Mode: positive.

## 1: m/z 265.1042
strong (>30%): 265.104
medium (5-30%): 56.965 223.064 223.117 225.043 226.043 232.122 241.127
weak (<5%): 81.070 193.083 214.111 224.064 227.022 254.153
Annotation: Ion formula C12H18NaO5+; adduct and structure open. This scan alone may not settle the call. Retention 279 s.

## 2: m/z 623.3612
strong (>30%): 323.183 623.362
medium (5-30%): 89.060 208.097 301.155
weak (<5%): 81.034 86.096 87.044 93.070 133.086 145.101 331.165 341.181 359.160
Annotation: C28H56NaO13+; most likely C28H56O13 as [M+Na]+. No structure assigned. Another ion of the same compound would help confirm this. (p = 0.72). Retention 276 s.
Assigned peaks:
  m/z 623.362 precursor
  m/z 341.181 C14H29O9+
  m/z 145.101 C11H13+
  m/z 133.086 C6H13O3+
  m/z 93.070 C7H9+
  m/z 89.060 C4H9O2+
  m/z 87.044 C4H7O2+
  m/z 81.034 C5H5O+

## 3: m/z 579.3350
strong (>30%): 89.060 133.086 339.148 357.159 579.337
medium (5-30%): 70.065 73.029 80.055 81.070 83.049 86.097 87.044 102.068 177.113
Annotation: Small ions: 133.086 C6H13O3+, 89.060 C4H9O2+, 87.044 C4H7O2+, 86.097 C5H12N+, 83.049 C5H7O+, 81.070 C6H9+, 73.029 C3H5O2+, 70.065 C4H8N+. Often a marker: 133.086 (polyethylene glycol unit), 89.060 (polyethylene glycol unit), 86.097 (leucine or isoleucine immonium); isomers are possible. No formula scored well. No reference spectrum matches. Retention 274 s.

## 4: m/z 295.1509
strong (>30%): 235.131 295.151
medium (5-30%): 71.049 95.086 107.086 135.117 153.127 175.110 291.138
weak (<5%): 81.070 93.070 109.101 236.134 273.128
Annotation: C14H24NaO5+; most likely C14H24O5 as [M+Na]+. No structure assigned. This scan alone may not settle the call. (p = 0.86). Retention 270 s.
Assigned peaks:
  m/z 295.151 precursor
  m/z 235.131 C12H20NaO3+ loss of C2H4O2
  m/z 175.110 C10H16NaO+ loss of C4H8O4
  m/z 153.127 C10H17O+ loss of C4H7NaO4
  m/z 135.117 C10H15+ loss of C4H9NaO5
  m/z 109.101 C8H13+ loss of C6H11NaO5
  m/z 107.086 C8H11+ loss of C6H13NaO5
  m/z 95.086 C7H11+
  m/z 93.070 C7H9+
  m/z 81.070 C6H9+
  m/z 71.049 C4H7O+

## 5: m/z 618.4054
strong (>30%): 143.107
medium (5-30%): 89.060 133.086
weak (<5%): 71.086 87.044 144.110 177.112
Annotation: Likely CCCCCC(=O)OCCOCCOCCOCCOCCOCCOCCOCCOCCOCCOCCO (C28H56O13, [M+NH4]+). (p = 0.72). Retention 276 s.
Assigned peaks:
  m/z 143.107 C8H15O2+ (piece *CCOC(=O)CCCCC)
  m/z 133.086 C6H13O3+ (piece *CCOCCOCCO)
  m/z 89.060 C4H9O2+ (piece *CCOCCO)
Structure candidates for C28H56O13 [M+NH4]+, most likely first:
  CCCCCC(=O)OCCOCCOCCOCCOCCOCCOCCOCCOCCOCCOCCO 0.72
  CCC(C)(C)C(=O)OCCOCCOCCOCCOCCOCCOCCOCCOCCOCCOCCO 0.03
  something else 0.25

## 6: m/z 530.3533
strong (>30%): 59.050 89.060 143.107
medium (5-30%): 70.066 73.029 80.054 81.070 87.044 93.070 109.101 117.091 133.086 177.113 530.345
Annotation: Best ion formula, uncertain: C24H52NO11+. Another ion of the same compound would help confirm this. (p = 0.73). Retention 272 s.
Assigned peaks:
  m/z 177.113 C8H17O4+
  m/z 143.107 C8H15O2+
  m/z 133.086 C6H13O3+
  m/z 117.091 C6H13O2+
  m/z 109.101 C8H13+
  m/z 93.070 C7H9+
  m/z 89.060 C4H9O2+
  m/z 87.044 C4H7O2+
  m/z 81.070 C6H9+
  m/z 73.029 C3H5O2+
  m/z 59.050 C3H7O+

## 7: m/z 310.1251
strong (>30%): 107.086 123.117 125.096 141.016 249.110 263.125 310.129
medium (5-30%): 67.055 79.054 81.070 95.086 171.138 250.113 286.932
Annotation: Small ions: 123.117 C9H15+, 107.086 C8H11+, 95.086 C7H11+, 81.070 C6H9+, 79.054 C6H7+, 67.055 C5H7+. No formula scored well. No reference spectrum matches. Retention 282 s.

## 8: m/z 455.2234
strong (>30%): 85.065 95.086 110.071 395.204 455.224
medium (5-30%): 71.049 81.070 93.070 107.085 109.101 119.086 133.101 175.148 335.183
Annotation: C21H36NaO9+; most likely C21H36O9 as [M+Na]+. No structure assigned. (p = 0.76). Retention 284 s.
Assigned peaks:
  m/z 455.224 precursor
  m/z 395.204 C19H32NaO7+ loss of C2H4O2
  m/z 335.183 C17H28NaO5+ loss of C4H8O4
  m/z 175.148 C13H19+
  m/z 133.101 C10H13+
  m/z 119.086 C9H11+
  m/z 109.101 C8H13+
  m/z 107.085 C8H11+
  m/z 95.086 C7H11+
  m/z 93.070 C7H9+
  m/z 85.065 C5H9O+
  m/z 81.070 C6H9+
  m/z 71.049 C4H7O+

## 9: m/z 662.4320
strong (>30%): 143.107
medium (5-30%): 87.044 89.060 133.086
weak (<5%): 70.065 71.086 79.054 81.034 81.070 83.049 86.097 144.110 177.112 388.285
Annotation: Likely CCCCCC(=O)OCCOCCOCCOCCOCCOCCOCCOCCOCCOCCOCCOCCO (C30H60O14, [M+NH4]+). (p = 0.72). Retention 279 s.
Assigned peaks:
  m/z 143.107 C8H15O2+ (piece *CCOC(=O)CCCCC)
  m/z 133.086 C6H13O3+ (piece *CCOCCOCCO)
  m/z 89.060 C4H9O2+ (piece *CCOCCO)
  m/z 87.044 C4H7O2+
  m/z 81.070 C6H9+
  m/z 81.034 C5H5O+
Structure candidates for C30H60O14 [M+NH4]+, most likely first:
  CCCCCC(=O)OCCOCCOCCOCCOCCOCCOCCOCCOCCOCCOCCOCCO 0.72
  something else 0.28

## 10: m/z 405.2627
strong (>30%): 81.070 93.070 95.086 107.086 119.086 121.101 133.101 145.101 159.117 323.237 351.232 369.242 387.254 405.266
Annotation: Mass differences fit H2O to 387.254, 2 H2O to 369.242, 3 H2O to 351.232. Small ions: 159.117 C12H15+, 145.101 C11H13+, 133.101 C10H13+, 119.086 C9H11+, 107.086 C8H11+, 95.086 C7H11+, 93.070 C7H9+, 81.070 C6H9+. No formula scored well. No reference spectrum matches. Retention 285 s.

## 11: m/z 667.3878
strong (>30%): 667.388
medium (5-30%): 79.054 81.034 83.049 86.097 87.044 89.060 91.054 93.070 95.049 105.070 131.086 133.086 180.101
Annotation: Small ions: 133.086 C6H13O3+, 131.086 C10H11+, 105.070 C8H9+, 95.049 C6H7O+, 93.070 C7H9+, 91.054 C7H7+, 89.060 C4H9O2+, 87.044 C4H7O2+, 86.097 C5H12N+, 83.049 C5H7O+, 81.034 C5H5O+, 79.054 C6H7+. Often a marker: 133.086 (polyethylene glycol unit), 91.054 (benzyl or tropylium), 89.060 (polyethylene glycol unit); isomers are possible. No formula scored well. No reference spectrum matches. Retention 278 s.

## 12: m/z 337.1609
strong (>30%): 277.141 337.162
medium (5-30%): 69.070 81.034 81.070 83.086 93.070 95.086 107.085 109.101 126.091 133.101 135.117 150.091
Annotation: Mass differences fit C2H4O2 to 277.141. Small ions: 135.117 C10H15+, 133.101 C10H13+, 109.101 C8H13+, 107.085 C8H11+, 95.086 C7H11+, 93.070 C7H9+, 83.086 C6H11+, 81.070 C6H9+, 81.034 C5H5O+, 69.070 C5H9+. Formula candidates: C13H25N2O8+ (96% of fragment height). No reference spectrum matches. Retention 283 s.

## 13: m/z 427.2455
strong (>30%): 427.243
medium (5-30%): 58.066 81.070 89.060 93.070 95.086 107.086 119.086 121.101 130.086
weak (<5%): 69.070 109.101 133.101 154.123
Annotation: Small ions: 133.101 C10H13+, 130.086 C6H12NO2+, 119.086 C9H11+, 109.101 C8H13+, 107.086 C8H11+, 95.086 C7H11+, 93.070 C7H9+, 89.060 C4H9O2+, 81.070 C6H9+, 69.070 C5H9+, 58.066 C3H8N+. Often a marker: 89.060 (polyethylene glycol unit); isomers are possible. No formula scored well. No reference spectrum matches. Retention 286 s.

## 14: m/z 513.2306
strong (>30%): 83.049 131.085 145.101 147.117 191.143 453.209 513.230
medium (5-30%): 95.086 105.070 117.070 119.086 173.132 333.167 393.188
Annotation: C23H38NaO11+; most likely C23H38O11 as [M+Na]+. No structure assigned. Another ion of the same compound would help confirm this. (p = 0.84). Retention 280 s.
Assigned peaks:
  m/z 513.230 precursor
  m/z 453.209 C21H34NaO9+ loss of C2H4O2
  m/z 393.188 C19H30NaO7+ loss of C4H8O4
  m/z 333.167 C17H26NaO5+ loss of C6H12O6
  m/z 191.143 C13H19O+
  m/z 173.132 C13H17+
  m/z 147.117 C11H15+
  m/z 145.101 C11H13+
  m/z 131.085 C10H11+
  m/z 119.086 C9H11+
  m/z 117.070 C9H9+
  m/z 105.070 C8H9+
  m/z 95.086 C7H11+
  m/z 83.049 C5H7O+

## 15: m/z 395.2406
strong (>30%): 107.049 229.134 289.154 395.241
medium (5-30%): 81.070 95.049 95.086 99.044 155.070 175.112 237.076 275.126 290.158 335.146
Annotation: Best ion formula, uncertain: C20H36NaO6+. Another ion of the same compound would help confirm this. Retention 281 s.

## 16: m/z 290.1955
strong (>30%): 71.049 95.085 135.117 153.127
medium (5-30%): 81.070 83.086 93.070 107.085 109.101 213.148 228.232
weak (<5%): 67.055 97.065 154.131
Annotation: C14H28NO5+; most likely C14H24O5 as [M+NH4]+. No structure assigned. (p = 0.83). Retention 273 s.
Assigned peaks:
  m/z 213.148 C12H21O3+ loss of C2H7NO2
  m/z 153.127 C10H17O+ loss of C4H11NO4
  m/z 135.117 C10H15+ loss of C4H13NO5
  m/z 109.101 C8H13+ loss of C6H15NO5
  m/z 107.085 C8H11+ loss of C6H17NO5
  m/z 97.065 C6H9O+ loss of C8H19NO4
  m/z 95.085 C7H11+ loss of C7H17NO5
  m/z 93.070 C7H9+ loss of C7H19NO5
  m/z 83.086 C6H11+
  m/z 81.070 C6H9+
  m/z 71.049 C4H7O+
  m/z 67.055 C5H7+

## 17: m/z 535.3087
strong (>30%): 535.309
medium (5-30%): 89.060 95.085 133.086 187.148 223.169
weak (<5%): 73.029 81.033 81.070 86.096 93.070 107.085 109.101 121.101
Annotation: Small ions: 109.101 C8H13+, 107.085 C8H11+, 95.085 C7H11+, 93.070 C7H9+, 89.060 C4H9O2+, 86.096 C5H12N+, 81.070 C6H9+, 73.029 C3H5O2+. Often a marker: 89.060 (polyethylene glycol unit), 86.096 (leucine or isoleucine immonium); isomers are possible. No formula scored well. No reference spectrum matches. Retention 271 s.

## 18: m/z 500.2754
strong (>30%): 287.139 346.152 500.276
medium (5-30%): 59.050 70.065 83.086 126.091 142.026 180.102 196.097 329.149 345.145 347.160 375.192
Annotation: Best ion formula, uncertain: C27H38N3O6+. (p = 0.53). Retention 281 s.
Assigned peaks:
  m/z 500.276 precursor
  m/z 375.192 C20H27N2O5+ loss of C7H11NO
  m/z 347.160 C18H23N2O5+ loss of C9H15NO
  m/z 346.152 C18H22N2O5+•
  m/z 345.145 C18H21N2O5+ loss of C9H17NO
  m/z 329.149 C18H21N2O4+ loss of C9H17NO2
  m/z 287.139 C16H19N2O3+
  m/z 196.097 C10H14NO3+
  m/z 180.102 C10H14NO2+
  m/z 142.026 C6H6O4+•
  m/z 126.091 C7H12NO+
  m/z 83.086 C6H11+
  m/z 70.065 C4H8N+
  m/z 59.050 C3H7O+

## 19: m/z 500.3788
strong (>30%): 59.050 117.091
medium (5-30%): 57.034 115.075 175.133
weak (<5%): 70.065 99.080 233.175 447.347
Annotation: Likely PPG (8), CC(O)COC(C)COC(C)COC(C)COC(C)COC(C)COC(C)COC(C)CO (C24H50O9, [M+NH4]+). (p = 0.72). Retention 274 s.
Assigned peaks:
  m/z 233.175 C12H25O4+
  m/z 175.133 C9H19O3+
  m/z 117.091 C6H13O2+
  m/z 115.075 C6H11O2+
  m/z 59.050 C3H7O+
  m/z 57.034 C3H5O+
Structure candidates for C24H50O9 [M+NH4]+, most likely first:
  PPG (8), CC(O)COC(C)COC(C)COC(C)COC(C)COC(C)COC(C)COC(C)CO 0.72
  CC(O)COC(C)COC(C)COC(C)COCC(C)OCC(C)OCC(C)OCC(C)O 0.06
  something else 0.22

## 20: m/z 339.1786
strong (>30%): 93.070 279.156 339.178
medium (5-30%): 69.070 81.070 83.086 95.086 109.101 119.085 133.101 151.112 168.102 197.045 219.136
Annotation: C16H28NaO6+; most likely C16H28O6 as [M+Na]+. No structure assigned. (p = 0.88). Retention 280 s.
Assigned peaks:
  m/z 339.178 precursor
  m/z 279.156 C14H24NaO4+ loss of C2H4O2
  m/z 219.136 C12H20NaO2+ loss of C4H8O4
  m/z 151.112 C10H15O+ loss of C6H13NaO5
  m/z 133.101 C10H13+
  m/z 119.085 C9H11+
  m/z 109.101 C8H13+
  m/z 95.086 C7H11+
  m/z 93.070 C7H9+
  m/z 83.086 C6H11+
  m/z 81.070 C6H9+
  m/z 69.070 C5H9+

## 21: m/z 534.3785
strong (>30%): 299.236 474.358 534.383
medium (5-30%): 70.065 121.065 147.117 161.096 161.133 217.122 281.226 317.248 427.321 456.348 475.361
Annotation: Mass differences fit C2H4O2 to 474.358. Formula candidates: C31H52NO6+ (96% of fragment height). If C31H52NO6+: fragment formulas: 474.358 C29H48NO4+, 456.348 C29H46NO3+, 427.321 C28H43O3+, 317.248 C21H33O2+, 299.236 C21H31O+, 281.226 C21H29+, 217.122 C14H17O2+, 161.133 C12H17+, 161.096 C11H13O+, 147.117 C11H15+, 121.065 C8H9O+. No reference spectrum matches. Retention 282 s.

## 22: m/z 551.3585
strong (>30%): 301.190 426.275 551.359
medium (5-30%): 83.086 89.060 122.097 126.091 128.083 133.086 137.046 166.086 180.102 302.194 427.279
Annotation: Small ions: 133.086 C6H13O3+, 122.097 C8H12N+, 89.060 C4H9O2+, 83.086 C6H11+. No formula scored well. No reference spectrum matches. Retention 281 s.

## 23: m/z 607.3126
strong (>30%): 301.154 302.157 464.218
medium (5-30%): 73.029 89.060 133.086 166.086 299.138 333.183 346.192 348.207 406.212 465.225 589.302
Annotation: C33H43N4O7+; most likely C33H42N4O7 as [M+H]+. No structure assigned. (p = 0.78). Retention 271 s.
Assigned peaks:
  m/z 589.302 C33H41N4O6+ loss of H2O
  m/z 464.218 C26H30N3O5+ loss of C7H13NO2
  m/z 406.212 C24H28N3O3+
  m/z 348.207 C22H26N3O+
  m/z 346.192 C22H24N3O+
  m/z 301.154 C17H21N2O3+
  m/z 299.138 C17H19N2O3+
  m/z 166.086 C9H12NO2+
  m/z 73.029 C3H5O2+

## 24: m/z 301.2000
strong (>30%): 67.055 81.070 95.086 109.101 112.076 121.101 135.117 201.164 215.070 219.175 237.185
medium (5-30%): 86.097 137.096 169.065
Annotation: Mass differences fit CH2O2 + H2O to 237.185. Small ions: 137.096 C9H13O+, 135.117 C10H15+, 109.101 C8H13+, 95.086 C7H11+, 86.097 C5H12N+, 81.070 C6H9+, 67.055 C5H7+. Often a marker: 86.097 (leucine or isoleucine immonium); isomers are possible. No formula scored well. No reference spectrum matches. Retention 276 s.

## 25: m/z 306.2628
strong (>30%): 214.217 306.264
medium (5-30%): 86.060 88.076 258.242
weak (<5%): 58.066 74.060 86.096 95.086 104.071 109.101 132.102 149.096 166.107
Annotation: Best ion formula, uncertain: C16H36NO4+. This scan alone may not settle the call. (p = 0.84). Retention 285 s.
Assigned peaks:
  m/z 306.264 precursor
  m/z 258.242 C15H32NO2+ loss of CH4O2
  m/z 214.217 C13H28NO+ loss of C3H8O3
  m/z 166.107 C6H16NO4+ loss of C10H20
  m/z 149.096 C10H13O+ loss of C6H23NO3
  m/z 132.102 C6H14NO2+ loss of C10H22O2
  m/z 109.101 C8H13+ loss of C8H23NO4
  m/z 104.071 C4H10NO2+
  m/z 95.086 C7H11+
  m/z 88.076 C4H10NO+
  m/z 86.096 C5H12N+
  m/z 86.060 C4H8NO+
  m/z 74.060 C3H8NO+
  m/z 58.066 C3H8N+
Structure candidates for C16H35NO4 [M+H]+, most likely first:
  3-[decyl(2,3-dihydroxypropyl)amino]propane-1,2-diol, CCCCCCCCCCN(CC(O)CO)CC(O)CO 0.06
  CCCCCCCCCC[N+]([O-])(CCO)CCOCCO (in silico) 0.04
  something else 0.90

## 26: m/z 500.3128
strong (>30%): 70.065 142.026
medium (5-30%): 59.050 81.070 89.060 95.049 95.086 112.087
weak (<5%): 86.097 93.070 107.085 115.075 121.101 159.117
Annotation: Small ions: 95.086 C7H11+, 89.060 C4H9O2+, 81.070 C6H9+, 70.065 C4H8N+, 59.050 C3H7O+. Often a marker: 70.065 (proline immonium); isomers are possible. No formula scored well. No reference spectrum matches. Retention 283 s.

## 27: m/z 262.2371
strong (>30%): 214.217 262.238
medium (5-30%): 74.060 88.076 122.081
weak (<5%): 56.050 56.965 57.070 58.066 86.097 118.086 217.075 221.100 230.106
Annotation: [M+H]+ of C14H31NO3; a weak lead is N,N-bis(2-hydroxyethyl)decan-1-amine oxide, CCCCCCCCCC[N+]([O-])(CCO)CCO or something close to it. (p = 0.60). Retention 279 s.
Assigned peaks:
  m/z 262.238 precursor
  m/z 214.217 C13H28NO+ loss of CH4O2
  m/z 122.081 C4H12NO3+ loss of C10H20
  m/z 118.086 C5H12NO2+ loss of C9H20O
  m/z 88.076 C4H10NO+ loss of C10H22O2
  m/z 86.097 C5H12N+ loss of C9H20O3
  m/z 74.060 C3H8NO+ loss of C11H24O2
  m/z 58.066 C3H8N+
  m/z 57.070 C4H9+
  m/z 56.050 C3H6N+
Structure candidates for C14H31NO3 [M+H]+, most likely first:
  N,N-bis(2-hydroxyethyl)decan-1-amine oxide, CCCCCCCCCC[N+]([O-])(CCO)CCO 0.60
  something else 0.40

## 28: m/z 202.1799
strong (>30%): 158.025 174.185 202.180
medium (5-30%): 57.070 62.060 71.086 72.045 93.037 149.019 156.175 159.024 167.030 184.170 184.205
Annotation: C11H24NO2+; most likely C11H23NO2 as [M+H]+. No structure assigned. Likely class: Carboxylic acids and derivatives. (p = 0.97). Retention 275 s.
Assigned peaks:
  m/z 202.180 precursor
  m/z 184.170 C11H22NO+ loss of H2O
  m/z 174.185 C10H24NO+ loss of CO
  m/z 156.175 C10H22N+ loss of CH2O2
  m/z 72.045 C3H6NO+ loss of C8H18O
  m/z 71.086 C5H11+ loss of C6H13NO2
  m/z 62.060 C2H8NO+ loss of C9H16O
  m/z 57.070 C4H9+ loss of C7H15NO2
Structure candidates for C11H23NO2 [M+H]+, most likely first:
  CCCCCCCCN(C=O)CCO (in silico) 0.15
  something else 0.85

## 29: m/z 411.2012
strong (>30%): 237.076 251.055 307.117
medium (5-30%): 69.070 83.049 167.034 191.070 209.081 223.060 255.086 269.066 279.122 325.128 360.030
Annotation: Best ion formula, uncertain: C21H31O8+. (p = 0.65). Retention 273 s.
Assigned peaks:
  m/z 325.128 C16H21O7+ loss of C5H10O
  m/z 307.117 C16H19O6+ loss of C5H12O2
  m/z 279.122 C15H19O5+ loss of C6H12O3
  m/z 269.066 C12H13O7+ loss of C9H18O
  m/z 255.086 C12H15O6+ loss of C9H16O2
  m/z 251.055 C12H11O6+ loss of C9H20O2
  m/z 237.076 C12H13O5+ loss of C9H18O3
  m/z 223.060 C11H11O5+ loss of C10H20O3
  m/z 209.081 C11H13O4+
  m/z 191.070 C11H11O3+
  m/z 167.034 C8H7O4+
  m/z 83.049 C5H7O+
  m/z 69.070 C5H9+

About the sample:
Species: Homo sapiens
Instrument: Q Exactive
Study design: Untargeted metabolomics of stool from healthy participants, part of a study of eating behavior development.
Method: C18 RP-UHPLC, Q Exactive, positive mode
Clinical group: healthy
Material: stool
Extract: ethanol-water (9:1)
Title: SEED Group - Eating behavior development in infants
Keywords: Metabolomics
Accession: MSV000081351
